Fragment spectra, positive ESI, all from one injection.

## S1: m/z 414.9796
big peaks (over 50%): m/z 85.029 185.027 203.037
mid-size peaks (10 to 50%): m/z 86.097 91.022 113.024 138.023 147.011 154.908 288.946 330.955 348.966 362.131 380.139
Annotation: Fragments with one fitting formula: 113.024 C5H5O3+, 86.097 C5H12N+, 85.029 C4H5O2+. Often a marker: 86.097 (leucine or isoleucine immonium); isomers are possible. Observed at 4.5 min.

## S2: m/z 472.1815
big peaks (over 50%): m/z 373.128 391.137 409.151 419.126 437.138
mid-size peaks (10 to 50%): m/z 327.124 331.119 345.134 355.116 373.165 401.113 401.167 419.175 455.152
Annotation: C21H30NO11+; most likely C21H26O11 as [M+NH4]+. No structure assigned. Observed at 4.4 min.

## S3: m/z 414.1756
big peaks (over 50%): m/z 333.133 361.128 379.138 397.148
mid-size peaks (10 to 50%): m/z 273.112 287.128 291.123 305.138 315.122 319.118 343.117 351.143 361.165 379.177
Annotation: C19H28NO9+; most likely C19H24O9 as [M+NH4]+. No structure assigned. Observed at 4.7 min.

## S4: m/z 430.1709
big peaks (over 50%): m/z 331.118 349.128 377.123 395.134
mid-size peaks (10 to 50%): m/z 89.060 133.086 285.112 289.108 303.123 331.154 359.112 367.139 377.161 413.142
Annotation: C19H28NO10+; most likely C19H24O10 as [M+NH4]+. No structure assigned. Observed at 4.3 min.

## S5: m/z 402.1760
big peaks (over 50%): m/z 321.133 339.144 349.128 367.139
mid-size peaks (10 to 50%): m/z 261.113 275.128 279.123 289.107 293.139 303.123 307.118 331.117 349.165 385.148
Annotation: C18H28NO9+; most likely C18H24O9 as [M+NH4]+. No structure assigned. Observed at 4.9 min.

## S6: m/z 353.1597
big peaks (over 50%): m/z 173.096 [C12H13O+] 215.107 [C14H15O2+] 229.122 [C15H17O2+] 243.102 [C15H15O3+] 243.138 [C16H19O2+] 271.133 [C17H19O3+] 289.108 [C16H17O5+] 289.144 [C17H21O4+] 317.139 [C18H21O5+] 335.113 335.151 353.162 [C18H25O7+ precursor]
mid-size peaks (10 to 50%): m/z 261.112 307.118 [C16H19O6+]
Annotation: C18H25O7+; most likely C18H24O7 as [M+H]+. No structure assigned. Observed at 4.7 min.
Structure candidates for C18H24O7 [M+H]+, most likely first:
CC(O)C1OC(=O)CC2C1CC1OC(=O)C3(C)C(O)C4OC4C2(C)C13 (in silico): 0.12
C=C(C)C1C2OC(=O)C1C1(O)C3OC3C3(CCC(C)(O)O3)C1(C)C2O: 0.08
CC(O)C1OC(=O)CC2C3(C)C(O)CCC4(C)C(=O)OC(C43)C3OC132 (in silico): 0.04
none of these: 0.76

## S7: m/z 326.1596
big peaks (over 50%): m/z 280.154 326.160 [C16H24NO6+ precursor]
mid-size peaks (10 to 50%): m/z 95.086 [C7H11+] 161.096 175.112 [C12H15O+] 193.122 [C12H17O2+] 202.123 [C13H16NO+] 203.107 [C13H15O2+] 248.128 [C14H18NO3+] 266.139 [C14H20NO4+] 291.123 [C16H19O5+] 308.114 308.150 [C16H22NO5+] 309.134 [C16H21O6+]
Annotation: C16H24NO6+; most likely C16H23NO6 as [M+H]+. No structure assigned. Likely class: Carboxylic acids and derivatives. Observed at 4.3 min.

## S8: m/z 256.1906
big peaks (over 50%): m/z 256.191 [C14H26NO3+ precursor]
mid-size peaks (10 to 50%): m/z 224.092 238.180 [C14H24NO2+]
small peaks (up to 10%): m/z 79.055 [C6H7+] 81.071 [C6H9+] 93.070 [C7H9+] 95.086 [C7H11+] 107.086 [C8H11+] 133.101 154.123 [C9H16NO+] 182.081 192.065 196.096 220.170 [C14H22NO+]
Annotation: C14H26NO3+; most likely C14H25NO3 as [M+H]+. No structure assigned. Observed at 4.6 min.

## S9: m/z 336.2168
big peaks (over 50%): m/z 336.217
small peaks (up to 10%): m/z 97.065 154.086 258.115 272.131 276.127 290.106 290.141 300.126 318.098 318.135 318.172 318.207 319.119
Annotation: Best ion formula, uncertain: C19H30NO4+. This scan alone may not settle the call. Observed at 4.3 min.

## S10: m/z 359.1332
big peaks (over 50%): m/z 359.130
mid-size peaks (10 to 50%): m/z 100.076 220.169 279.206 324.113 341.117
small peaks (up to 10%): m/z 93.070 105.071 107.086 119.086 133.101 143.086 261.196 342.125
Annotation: Fragments with one fitting formula: 143.086 C11H11+, 119.086 C9H11+, 107.086 C8H11+, 105.071 C8H9+, 100.076 C5H10NO+, 93.070 C7H9+. Observed at 4.5 min.

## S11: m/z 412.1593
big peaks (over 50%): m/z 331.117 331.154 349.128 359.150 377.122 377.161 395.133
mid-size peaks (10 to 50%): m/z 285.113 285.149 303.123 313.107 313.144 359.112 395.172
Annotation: C19H26NO9+; most likely C19H22O9 as [M+NH4]+. No structure assigned. Observed at 4.6 min.

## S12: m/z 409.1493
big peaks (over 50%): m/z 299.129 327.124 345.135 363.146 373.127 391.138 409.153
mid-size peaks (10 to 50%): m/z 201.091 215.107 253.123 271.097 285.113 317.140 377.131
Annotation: Neutral losses: CH2O2 to 363.146, CH2O2 + H2O to 345.135. Observed at 4.3 min.

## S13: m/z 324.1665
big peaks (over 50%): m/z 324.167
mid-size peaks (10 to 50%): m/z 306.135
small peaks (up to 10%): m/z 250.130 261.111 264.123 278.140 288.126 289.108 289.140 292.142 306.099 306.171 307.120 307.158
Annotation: Neutral losses: CH4O to 292.142. Observed at 4.5 min.

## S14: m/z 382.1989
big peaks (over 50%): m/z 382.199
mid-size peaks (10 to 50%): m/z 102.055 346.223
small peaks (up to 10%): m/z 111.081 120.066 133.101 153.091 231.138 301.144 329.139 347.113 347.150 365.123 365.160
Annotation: Likely calcium adduct ion: CaC15H33N3O4Na+. Observed at 4.9 min.

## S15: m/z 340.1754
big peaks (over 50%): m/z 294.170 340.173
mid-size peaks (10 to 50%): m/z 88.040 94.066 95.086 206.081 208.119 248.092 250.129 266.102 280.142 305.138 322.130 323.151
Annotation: Neutral losses: NH3 to 323.151, H2O + NH3 to 305.138, CH2O2 to 294.170. Fragments with one fitting formula: 95.086 C7H11+, 94.066 C6H8N+, 88.040 C3H6NO2+. Observed at 4.3 min.

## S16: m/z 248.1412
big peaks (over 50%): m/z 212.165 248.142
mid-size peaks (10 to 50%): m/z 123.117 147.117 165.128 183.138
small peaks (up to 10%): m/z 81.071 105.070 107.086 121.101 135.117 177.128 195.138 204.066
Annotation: Neutral losses: HCl to 212.165. Fragments with one fitting formula: 123.117 C9H15+. Observed at 4.4 min.

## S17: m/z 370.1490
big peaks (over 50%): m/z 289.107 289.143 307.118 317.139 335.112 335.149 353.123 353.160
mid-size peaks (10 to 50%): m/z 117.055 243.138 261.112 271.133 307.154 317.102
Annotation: C17H24NO8+; most likely C17H20O8 as [M+NH4]+. No structure assigned. Observed at 4.6 min.

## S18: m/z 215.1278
big peaks (over 50%): m/z 155.107 [C9H15O2+]
mid-size peaks (10 to 50%): m/z 95.086 [C7H11+] 97.065 [C6H9O+] 111.081 [C7H11O+] 113.096 [C7H13O+] 137.096 [C9H13O+] 139.075 [C8H11O2+] 157.086 161.096
small peaks (up to 10%): m/z 83.086 [C6H11+] 93.070 [C7H9+] 109.102 [C8H13+] 133.101 179.107 [C11H15O2+]
Annotation: [M+H]+ of C11H18O4; best candidate, uncertain: 8,10-dioxoundecanoic acid, CC(=O)CC(=O)CCCCCCC(=O)O. Likely class: Keto acids and derivatives. Observed at 4.7 min.
Structure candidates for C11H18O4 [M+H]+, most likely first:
8,10-dioxoundecanoic acid, CC(=O)CC(=O)CCCCCCC(=O)O: 0.60
6,8-dioxononyl acetate, CC(=O)CC(=O)CCCCCOC(C)=O: 0.03
none of these: 0.37

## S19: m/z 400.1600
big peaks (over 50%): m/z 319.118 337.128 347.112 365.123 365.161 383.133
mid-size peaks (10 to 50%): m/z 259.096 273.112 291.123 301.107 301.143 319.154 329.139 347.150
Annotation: C18H26NO9+; most likely C18H22O9 as [M+NH4]+. No structure assigned. Observed at 4.3 min.

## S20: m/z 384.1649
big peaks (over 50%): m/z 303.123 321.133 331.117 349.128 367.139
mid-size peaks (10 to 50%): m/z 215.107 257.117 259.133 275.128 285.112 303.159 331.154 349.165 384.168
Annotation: C18H26NO8+; most likely C18H22O8 as [M+NH4]+. No structure assigned. Observed at 4.4 min.

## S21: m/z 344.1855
big peaks (over 50%): m/z 148.112 [C10H14N+] 309.134 344.187 [C20H26NO4+ precursor]
mid-size peaks (10 to 50%): m/z 158.073 [C11H10O+•] 159.081 [C11H11O+] 245.117 263.092 263.128 [C15H19O4+] 281.102 281.138 291.123 309.097 327.107 327.144
Annotation: Best ion formula, uncertain: C20H26NO4+. Observed at 4.3 min.

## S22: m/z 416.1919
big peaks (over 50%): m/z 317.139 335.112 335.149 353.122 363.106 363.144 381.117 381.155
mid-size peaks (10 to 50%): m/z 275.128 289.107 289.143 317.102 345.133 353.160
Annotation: C19H30NO9+; most likely C19H26O9 as [M+NH4]+. No structure assigned. Observed at 4.5 min.

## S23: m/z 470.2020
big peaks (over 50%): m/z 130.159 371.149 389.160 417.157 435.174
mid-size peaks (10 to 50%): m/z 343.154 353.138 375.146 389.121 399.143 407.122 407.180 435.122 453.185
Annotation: The ion is C22H32NO10+. Observed at 4.7 min.

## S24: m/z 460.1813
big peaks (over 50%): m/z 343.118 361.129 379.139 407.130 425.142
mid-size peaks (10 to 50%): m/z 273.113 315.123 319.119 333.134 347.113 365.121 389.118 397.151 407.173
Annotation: The ion is C20H30NO11+. Observed at 4.3 min.

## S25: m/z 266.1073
big peaks (over 50%): m/z 182.050 [C6H8N5S+] 266.107 [C11H16N5OS+ precursor]
mid-size peaks (10 to 50%): m/z 248.095
small peaks (up to 10%): m/z 134.046 [C5H4N5+] 165.023 194.049 231.070 248.129
Annotation: [M+H]+ of C11H15N5OS, probably CSc1nc(NCC=C(C)CO)c2[nH]cnc2n1. Likely class: Imidazopyrimidines. Observed at 4.7 min.
Structure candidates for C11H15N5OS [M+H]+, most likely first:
CSc1nc(NCC=C(C)CO)c2[nH]cnc2n1: 0.80
none of these: 0.20

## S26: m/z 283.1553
big peaks (over 50%): m/z 93.070 [C7H9+] 121.101 135.081 [C9H11O+] 149.096 [C10H13O+] 150.091 163.112 [C11H15O+] 173.113 177.091 [C11H13O2+] 191.106 [C12H15O2+] 219.102 [C13H15O3+] 237.111 247.096 265.108 266.140
Annotation: Best ion formula, uncertain: C15H23O5+. Observed at 4.8 min.

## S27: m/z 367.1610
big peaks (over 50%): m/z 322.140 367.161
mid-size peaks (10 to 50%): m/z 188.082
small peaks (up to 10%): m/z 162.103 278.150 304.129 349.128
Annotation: Best ion formula, uncertain: C16H23N4O6+. Observed at 4.3 min.

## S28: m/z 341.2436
big peaks (over 50%): m/z 147.113 [C6H15N2O2+] 273.181 [C13H25N2O4+]
mid-size peaks (10 to 50%): m/z 88.076 [C4H10NO+] 109.065 [C7H9O+] 114.092 [C6H12NO+] 127.076 [C7H11O2+] 130.086 [C6H12NO2+] 203.107 215.176 [C11H23N2O2+] 231.102 277.109 323.115 324.149 341.246 [C18H33N2O4+ precursor]
Annotation: Best ion formula, uncertain: C18H33N2O4+. Observed at 4.4 min.

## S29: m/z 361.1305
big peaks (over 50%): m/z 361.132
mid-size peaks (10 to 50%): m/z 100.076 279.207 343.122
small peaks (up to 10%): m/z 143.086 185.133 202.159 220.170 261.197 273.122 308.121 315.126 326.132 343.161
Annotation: Neutral losses: CH2O2 to 315.126. Fragments with one fitting formula: 100.076 C5H10NO+. Observed at 4.5 min.

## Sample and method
Source given for the study: environmental samples
Instrument: Q Exactive
Preparation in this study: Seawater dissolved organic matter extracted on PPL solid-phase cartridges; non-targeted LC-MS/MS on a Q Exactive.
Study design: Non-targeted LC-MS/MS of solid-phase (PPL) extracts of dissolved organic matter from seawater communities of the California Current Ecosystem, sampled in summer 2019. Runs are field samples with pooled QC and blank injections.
Extract: PPL solid-phase extraction
Material: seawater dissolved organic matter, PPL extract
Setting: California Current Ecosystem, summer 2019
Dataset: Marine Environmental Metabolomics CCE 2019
